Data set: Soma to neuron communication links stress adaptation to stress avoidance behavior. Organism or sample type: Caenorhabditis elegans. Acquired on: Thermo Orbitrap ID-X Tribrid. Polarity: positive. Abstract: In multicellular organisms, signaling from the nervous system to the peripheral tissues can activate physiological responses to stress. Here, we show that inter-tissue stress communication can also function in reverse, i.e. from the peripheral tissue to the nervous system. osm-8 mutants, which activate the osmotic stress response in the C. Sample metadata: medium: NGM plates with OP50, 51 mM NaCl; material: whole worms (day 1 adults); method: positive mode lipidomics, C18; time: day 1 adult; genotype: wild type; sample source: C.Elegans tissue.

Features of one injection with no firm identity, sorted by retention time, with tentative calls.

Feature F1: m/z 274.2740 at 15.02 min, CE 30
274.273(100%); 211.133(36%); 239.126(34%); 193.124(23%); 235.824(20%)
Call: Ion formula probably C16H36NO2+. Some main peaks are unassigned, so the spectrum may be mixed. The spectrum may be mixed.

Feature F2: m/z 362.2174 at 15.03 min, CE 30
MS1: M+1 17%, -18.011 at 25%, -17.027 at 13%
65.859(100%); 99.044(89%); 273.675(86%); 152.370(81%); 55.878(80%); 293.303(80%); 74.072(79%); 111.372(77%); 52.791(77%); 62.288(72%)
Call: Ion formula probably C17H32NO7+. This scan alone may not settle the call. Some main peaks are unassigned, so the spectrum may be mixed.

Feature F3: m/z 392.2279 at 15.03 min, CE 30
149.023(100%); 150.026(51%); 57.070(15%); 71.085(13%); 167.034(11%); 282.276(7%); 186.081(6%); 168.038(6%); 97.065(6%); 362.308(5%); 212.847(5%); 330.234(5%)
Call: Ion formula probably C18H34NO8+. The call may need more than this one scan. The spectrum may be mixed.
Peaks:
- 57.070 C4H9+
- 71.085 C5H11+
- 97.065 C6H9O+
- 149.023 C8H5O3+
- 167.034 C8H7O4+

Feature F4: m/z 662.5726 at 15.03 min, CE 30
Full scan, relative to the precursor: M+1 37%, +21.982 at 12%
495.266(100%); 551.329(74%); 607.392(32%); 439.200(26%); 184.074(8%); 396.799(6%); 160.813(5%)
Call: The ion is C41H76NO5+. Some main peaks are unassigned, so the spectrum may be mixed.

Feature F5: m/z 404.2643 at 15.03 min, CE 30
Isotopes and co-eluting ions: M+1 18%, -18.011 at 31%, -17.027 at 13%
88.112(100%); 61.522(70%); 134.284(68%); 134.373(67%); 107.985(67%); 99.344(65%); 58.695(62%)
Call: Ion formula probably C20H38NO7+. This scan alone may not settle the call. Some main peaks are unassigned, so the spectrum may be mixed.

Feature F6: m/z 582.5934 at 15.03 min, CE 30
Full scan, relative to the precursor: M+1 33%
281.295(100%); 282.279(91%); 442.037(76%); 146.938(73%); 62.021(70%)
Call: Ion formula probably C36H76N3O2+. This scan alone may not settle the call. Some main peaks are unassigned, so the spectrum may be mixed.

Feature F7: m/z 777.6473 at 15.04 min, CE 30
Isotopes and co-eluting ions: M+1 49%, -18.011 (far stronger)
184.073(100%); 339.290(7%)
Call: Tentatively the lipid SM 38:0;O3 (C43H89N2O7P, [M+H]+).
Peaks:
- 184.073 C5H15NO4P+

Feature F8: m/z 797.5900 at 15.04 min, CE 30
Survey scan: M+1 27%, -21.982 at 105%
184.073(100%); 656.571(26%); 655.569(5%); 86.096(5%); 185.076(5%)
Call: The ion is C45H83NO8P+. What was isolated is the M+1 isotope of that ion.
